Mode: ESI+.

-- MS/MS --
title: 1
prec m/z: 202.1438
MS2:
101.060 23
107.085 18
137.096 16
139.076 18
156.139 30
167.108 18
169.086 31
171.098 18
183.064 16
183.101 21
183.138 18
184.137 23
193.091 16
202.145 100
Tentative composition C10H20NO3+. Retention 2.4 min.

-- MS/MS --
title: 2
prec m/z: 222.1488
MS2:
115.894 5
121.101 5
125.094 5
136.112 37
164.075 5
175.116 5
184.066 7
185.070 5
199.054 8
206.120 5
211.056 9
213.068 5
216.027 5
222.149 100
Candidate ion formulas, none certain: C13H20NO2+ (25% of fragment height). Retention 2.5 min.

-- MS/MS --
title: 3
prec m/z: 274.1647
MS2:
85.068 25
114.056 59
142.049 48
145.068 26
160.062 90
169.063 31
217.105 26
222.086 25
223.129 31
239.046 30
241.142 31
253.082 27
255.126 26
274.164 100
Fragments with one fitting formula: 114.056 C5H8NO2+. Retention 2.7 min.

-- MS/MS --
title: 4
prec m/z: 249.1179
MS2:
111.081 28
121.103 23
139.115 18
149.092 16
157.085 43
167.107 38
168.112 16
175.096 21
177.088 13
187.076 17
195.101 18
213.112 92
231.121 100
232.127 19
Fragments with one fitting formula: 121.103 C9H13+. Retention 2.8 min.

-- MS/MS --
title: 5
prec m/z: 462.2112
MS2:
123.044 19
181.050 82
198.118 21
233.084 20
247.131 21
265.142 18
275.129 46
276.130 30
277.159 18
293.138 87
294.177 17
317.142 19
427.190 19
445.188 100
Unassigned. Retention 3.0 min.

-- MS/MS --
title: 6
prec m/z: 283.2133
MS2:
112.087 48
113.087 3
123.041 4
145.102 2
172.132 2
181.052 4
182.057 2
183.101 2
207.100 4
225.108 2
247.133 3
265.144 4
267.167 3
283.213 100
Candidate ion formulas, none certain: C14H27N4O2+ (42% of fragment height). Retention 3.0 min.

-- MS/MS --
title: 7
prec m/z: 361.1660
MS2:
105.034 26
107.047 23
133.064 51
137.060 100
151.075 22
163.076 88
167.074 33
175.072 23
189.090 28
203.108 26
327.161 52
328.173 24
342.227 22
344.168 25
Composition C20H25O6+; not identified further. Some main peaks are unassigned, so the spectrum may be mixed. Retention 3.1 min.

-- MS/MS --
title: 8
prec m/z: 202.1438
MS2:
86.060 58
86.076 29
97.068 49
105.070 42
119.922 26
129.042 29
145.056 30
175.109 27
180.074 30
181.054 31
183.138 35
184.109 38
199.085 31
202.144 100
Tentative composition C10H20NO3+. Some main peaks are unassigned, so the spectrum may be mixed. Retention 3.2 min.

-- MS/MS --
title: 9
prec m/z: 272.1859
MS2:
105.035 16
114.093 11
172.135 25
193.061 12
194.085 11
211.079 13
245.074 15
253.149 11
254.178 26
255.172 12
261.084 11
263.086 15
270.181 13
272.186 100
Tentative composition C14H26NO4+. Retention 3.3 min.

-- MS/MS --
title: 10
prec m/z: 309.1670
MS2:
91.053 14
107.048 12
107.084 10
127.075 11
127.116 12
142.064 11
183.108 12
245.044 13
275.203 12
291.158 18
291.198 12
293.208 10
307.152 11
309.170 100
Tentative composition C15H26NaO5+. This spectrum alone may not be enough to confirm it. Retention 3.7 min.

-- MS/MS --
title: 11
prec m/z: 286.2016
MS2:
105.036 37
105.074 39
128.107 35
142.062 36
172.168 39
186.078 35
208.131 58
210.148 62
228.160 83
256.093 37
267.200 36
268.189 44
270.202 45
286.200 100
Tentative composition C15H28NO4+. Some main peaks are unassigned, so the spectrum may be mixed. Retention 3.8 min.

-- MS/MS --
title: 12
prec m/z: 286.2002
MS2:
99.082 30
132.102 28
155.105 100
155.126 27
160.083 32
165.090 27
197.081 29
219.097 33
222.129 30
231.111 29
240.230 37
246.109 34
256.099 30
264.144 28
Fragments with one fitting formula: 99.082 C6H11O+. Retention 4.6 min.

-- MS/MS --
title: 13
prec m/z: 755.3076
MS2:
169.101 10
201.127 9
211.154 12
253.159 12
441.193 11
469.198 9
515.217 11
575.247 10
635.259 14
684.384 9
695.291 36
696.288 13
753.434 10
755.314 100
Mass differences fit C2H4O2 to 695.291, C6H12O6 to 575.247. Retention 5.0 min.

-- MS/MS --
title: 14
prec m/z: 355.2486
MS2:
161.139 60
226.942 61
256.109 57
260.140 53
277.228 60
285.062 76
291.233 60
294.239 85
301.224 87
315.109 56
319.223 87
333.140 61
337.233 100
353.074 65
Tentative composition C20H35O5+. Some main peaks are unassigned, so the spectrum may be mixed. Retention 5.5 min.

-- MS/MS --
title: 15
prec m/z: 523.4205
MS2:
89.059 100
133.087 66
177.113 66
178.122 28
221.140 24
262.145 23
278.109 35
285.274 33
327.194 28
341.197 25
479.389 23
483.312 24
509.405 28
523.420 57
Tentative composition C28H59O8+. Some main peaks are unassigned, so the spectrum may be mixed. Retention 7.5 min.

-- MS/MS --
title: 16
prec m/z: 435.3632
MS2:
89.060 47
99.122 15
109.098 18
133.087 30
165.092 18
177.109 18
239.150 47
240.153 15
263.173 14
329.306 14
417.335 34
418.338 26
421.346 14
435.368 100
Mass differences fit NH3 to 418.338. Fragments with one fitting formula: 89.060 C4H9O2+. Often a marker: 89.060 (polyethylene glycol unit); isomers are possible. Retention 7.6 min.

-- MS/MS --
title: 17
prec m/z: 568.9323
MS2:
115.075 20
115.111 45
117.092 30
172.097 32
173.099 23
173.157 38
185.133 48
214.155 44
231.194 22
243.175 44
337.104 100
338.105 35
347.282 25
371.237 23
Fragments with one fitting formula: 117.092 C6H13O2+. Retention 8.8 min.

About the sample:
Organism or sample type: Homo sapiens
Mass spectrometer: maXis (Bruker Daltonics maXis series)
Preparation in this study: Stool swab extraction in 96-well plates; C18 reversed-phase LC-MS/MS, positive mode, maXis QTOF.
Material: human stool
Data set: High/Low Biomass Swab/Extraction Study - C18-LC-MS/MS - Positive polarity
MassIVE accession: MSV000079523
